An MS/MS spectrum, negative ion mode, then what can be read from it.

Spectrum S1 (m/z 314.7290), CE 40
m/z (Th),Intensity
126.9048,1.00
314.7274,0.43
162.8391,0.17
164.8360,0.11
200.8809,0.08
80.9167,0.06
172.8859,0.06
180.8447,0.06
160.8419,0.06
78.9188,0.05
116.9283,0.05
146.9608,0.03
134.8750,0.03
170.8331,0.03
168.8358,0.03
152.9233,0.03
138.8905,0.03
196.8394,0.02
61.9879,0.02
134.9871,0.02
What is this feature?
Reads as inorganic or metal-containing ion.

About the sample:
Study organism: Homo sapiens
Project: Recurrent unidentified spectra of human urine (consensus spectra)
